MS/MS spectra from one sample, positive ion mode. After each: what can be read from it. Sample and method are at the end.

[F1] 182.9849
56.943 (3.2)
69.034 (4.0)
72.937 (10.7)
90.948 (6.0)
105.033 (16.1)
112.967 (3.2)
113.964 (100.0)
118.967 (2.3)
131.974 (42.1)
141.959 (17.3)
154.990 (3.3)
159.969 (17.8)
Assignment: Likely inorganic or metal-containing ion. Confidence 0.80. RT 413 s.

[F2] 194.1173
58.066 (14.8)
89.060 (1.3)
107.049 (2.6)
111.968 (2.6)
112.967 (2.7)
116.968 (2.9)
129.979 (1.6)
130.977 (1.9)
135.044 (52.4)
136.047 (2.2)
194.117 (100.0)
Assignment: [M]+ of C11H16NO2; best candidate, uncertain: (4-carboxyphenyl)methyl-trimethylazanium, C[N+](C)(C)Cc1ccc(C(=O)O)cc1. Confidence 0.58. RT 413 s.
Candidates for C11H16NO2 [M]+, with the chance of each: (4-carboxyphenyl)methyl-trimethylazanium, C[N+](C)(C)Cc1ccc(C(=O)O)cc1 (0.58) | (3-carboxyphenyl)methyl-trimethylazanium, C[N+](C)(C)Cc1cccc(C(=O)O)c1 (0.06) | something else (0.36)
Peak assignments: 194.117 precursor | 135.044 C8H7O2+ (loss of C3H9N) | 107.049 C7H7O+ (loss of C4H9NO) | 58.066 C3H8N+ (loss of C8H8O2)

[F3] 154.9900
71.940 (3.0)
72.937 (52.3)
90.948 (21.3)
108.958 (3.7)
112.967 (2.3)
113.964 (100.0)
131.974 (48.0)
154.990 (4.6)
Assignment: Likely inorganic or metal-containing ion. Confidence 0.80. RT 414 s.

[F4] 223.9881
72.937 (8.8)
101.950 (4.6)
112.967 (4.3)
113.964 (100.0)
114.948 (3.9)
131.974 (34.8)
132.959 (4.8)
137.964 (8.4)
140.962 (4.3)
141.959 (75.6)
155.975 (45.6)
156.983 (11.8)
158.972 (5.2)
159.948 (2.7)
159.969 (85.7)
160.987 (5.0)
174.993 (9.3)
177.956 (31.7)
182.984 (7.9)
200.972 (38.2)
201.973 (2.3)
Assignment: Likely inorganic or metal-containing ion. Confidence 0.80. RT 417 s.

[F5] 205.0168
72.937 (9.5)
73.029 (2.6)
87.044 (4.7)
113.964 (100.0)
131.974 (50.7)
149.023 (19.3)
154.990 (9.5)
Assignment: Likely inorganic or metal-containing ion. Confidence 0.80. RT 418 s.

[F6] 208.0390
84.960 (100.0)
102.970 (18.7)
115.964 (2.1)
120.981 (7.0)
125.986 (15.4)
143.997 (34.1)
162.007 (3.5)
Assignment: Likely calcium adduct ion: CaC7H10N3O2+. Confidence 0.80. RT 418 s.

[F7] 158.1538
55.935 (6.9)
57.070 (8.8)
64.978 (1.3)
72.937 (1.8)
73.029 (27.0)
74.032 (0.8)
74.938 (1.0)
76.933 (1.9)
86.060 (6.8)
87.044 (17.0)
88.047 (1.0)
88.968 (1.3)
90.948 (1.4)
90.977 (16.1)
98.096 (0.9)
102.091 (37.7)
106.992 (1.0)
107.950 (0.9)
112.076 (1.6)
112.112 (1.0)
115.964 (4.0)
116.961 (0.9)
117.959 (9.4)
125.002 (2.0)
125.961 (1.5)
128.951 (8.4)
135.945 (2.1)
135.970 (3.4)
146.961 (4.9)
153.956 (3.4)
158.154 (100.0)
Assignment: Tentative composition C9H20NO+. RT 419 s.

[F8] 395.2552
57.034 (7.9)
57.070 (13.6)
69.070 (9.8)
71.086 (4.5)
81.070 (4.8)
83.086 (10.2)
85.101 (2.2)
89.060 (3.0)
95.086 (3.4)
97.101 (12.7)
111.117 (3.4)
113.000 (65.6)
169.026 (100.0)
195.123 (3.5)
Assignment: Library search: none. Formula candidates: C19H40O6P+, score 0.64; C24H36NaO3+, score 0.11. Top candidate: [M+H]+ of C19H39O6P. Under C19H40O6P+: assigned ions: 169.026 C4H10O5P+, 113.000 CH6O4P+, 97.101 C7H13+, 83.086 C6H11+, 81.070 C6H9+, 71.086 C5H11+, 69.070 C5H9+, 57.070 C4H9+, 57.034 C3H5O+. RT 420 s.

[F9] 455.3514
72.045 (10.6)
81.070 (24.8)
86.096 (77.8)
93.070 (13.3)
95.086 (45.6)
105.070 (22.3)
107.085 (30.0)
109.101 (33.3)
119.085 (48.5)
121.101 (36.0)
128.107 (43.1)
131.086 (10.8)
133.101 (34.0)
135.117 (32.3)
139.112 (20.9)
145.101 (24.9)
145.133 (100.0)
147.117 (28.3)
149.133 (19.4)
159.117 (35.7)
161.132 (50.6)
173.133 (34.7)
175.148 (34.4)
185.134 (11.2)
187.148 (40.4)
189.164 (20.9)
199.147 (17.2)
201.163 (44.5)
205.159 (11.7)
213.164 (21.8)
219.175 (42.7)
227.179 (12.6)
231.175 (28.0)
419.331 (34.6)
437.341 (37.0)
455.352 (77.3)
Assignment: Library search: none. No confident formula. Mass differences fit H2O to 437.341, 2 H2O to 419.331. Fragments with one fitting formula: 173.133 C13H17+, 161.132 C12H17+, 159.117 C12H15+, 149.133 C11H17+, 147.117 C11H15+, 145.133 C7H17N2O+, 145.101 C11H13+, 139.112 C9H15O+, 135.117 C10H15+, 133.101 C10H13+, 131.086 C10H11+, 128.107 C7H14NO+, 121.101 C9H13+, 119.085 C9H11+, 109.101 C8H13+, 107.085 C8H11+, 105.070 C8H9+, 95.086 C7H11+, 93.070 C7H9+, 86.096 C5H12N+, 81.070 C6H9+, 72.045 C3H6NO+. Possible markers: 86.096 (leucine or isoleucine immonium). RT 424 s.

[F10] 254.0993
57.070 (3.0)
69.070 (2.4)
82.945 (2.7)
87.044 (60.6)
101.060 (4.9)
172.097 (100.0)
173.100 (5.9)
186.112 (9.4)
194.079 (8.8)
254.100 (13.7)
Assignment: [M+Na]+ of C10H17NO5; best candidate, uncertain: 2-[acetyl(2-acetyloxyethyl)amino]ethyl acetate, CC(=O)OCCN(CCOC(C)=O)C(C)=O. Confidence 0.65. RT 426 s.
Candidates for C10H17NO5 [M+Na]+, with the chance of each: 2-[acetyl(2-acetyloxyethyl)amino]ethyl acetate, CC(=O)OCCN(CCOC(C)=O)C(C)=O (0.65) | something else (0.35)
Peak assignments: 254.100 precursor | 194.079 C8H13NNaO3+ (loss of C2H4O2) | 186.112 C9H16NO3+ (loss of CHNaO2) | 172.097 C8H14NO3+ (loss of C2H3NaO2) | 101.060 C5H9O2+ (loss of C5H8NNaO3) | 87.044 C4H7O2+ (loss of C6H10NNaO3)

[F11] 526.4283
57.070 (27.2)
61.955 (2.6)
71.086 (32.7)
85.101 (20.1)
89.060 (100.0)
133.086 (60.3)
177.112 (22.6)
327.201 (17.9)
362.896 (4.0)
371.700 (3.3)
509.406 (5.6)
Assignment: Likely CCCCCCCCCCCCCOCCOCCOCCOCCOCCOCCOCCO or a close isomer (C27H56O8, [M+NH4]+). Likely class: Organooxygen compounds. Confidence 0.70. RT 428 s.
Candidates for C27H56O8 [M+NH4]+, with the chance of each: CCCCCCCCCCCCCOCCOCCOCCOCCOCCOCCOCCO (0.70) | CC(C)CCCCCCCCCCOCCOCCOCCOCCOCCOCCOCCO (0.04) | something else (0.26)
Peak assignments: 509.406 C27H57O8+ (loss of NH3) | 327.201 C14H31O8+ (loss of C13H29N) | 85.101 C6H13+ | 71.086 C5H11+ | 57.070 C4H9+

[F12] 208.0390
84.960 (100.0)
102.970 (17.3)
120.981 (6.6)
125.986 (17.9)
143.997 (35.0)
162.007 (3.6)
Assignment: Likely calcium adduct ion: CaC7H10N3O2+. Confidence 0.80. RT 429 s.

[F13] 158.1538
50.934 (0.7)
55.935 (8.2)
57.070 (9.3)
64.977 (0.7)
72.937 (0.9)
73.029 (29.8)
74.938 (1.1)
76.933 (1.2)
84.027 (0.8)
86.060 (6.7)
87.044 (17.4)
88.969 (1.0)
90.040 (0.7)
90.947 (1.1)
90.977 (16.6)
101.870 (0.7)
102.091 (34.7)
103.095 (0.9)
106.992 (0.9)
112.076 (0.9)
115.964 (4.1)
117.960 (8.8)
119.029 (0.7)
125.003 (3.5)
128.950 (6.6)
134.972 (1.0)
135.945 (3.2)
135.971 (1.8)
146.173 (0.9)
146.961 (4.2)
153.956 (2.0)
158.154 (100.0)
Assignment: Tentative composition C9H20NO+. RT 429 s.

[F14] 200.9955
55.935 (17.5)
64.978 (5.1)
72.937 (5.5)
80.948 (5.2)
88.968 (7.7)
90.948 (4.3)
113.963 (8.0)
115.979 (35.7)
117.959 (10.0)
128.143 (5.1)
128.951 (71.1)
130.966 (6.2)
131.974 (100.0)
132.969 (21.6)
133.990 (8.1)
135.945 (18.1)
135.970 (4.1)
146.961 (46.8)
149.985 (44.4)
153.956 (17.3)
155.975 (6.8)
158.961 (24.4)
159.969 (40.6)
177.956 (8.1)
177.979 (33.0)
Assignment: Likely inorganic or metal-containing ion. Confidence 0.80. RT 431 s.

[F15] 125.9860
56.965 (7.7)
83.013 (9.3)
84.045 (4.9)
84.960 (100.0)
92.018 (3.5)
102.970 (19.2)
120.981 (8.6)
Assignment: Likely calcium adduct ion: CaC3H4NO2+. Confidence 0.65. RT 433 s.

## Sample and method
Organism or sample type: Mus musculus
Mass spectrometer: Q Exactive
Preparation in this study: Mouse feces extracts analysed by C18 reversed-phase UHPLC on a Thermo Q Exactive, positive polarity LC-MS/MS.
Sample: genotype: wild type; material: feces; medium: normal chow diet
Dataset: SEED - Fpr1
Keywords: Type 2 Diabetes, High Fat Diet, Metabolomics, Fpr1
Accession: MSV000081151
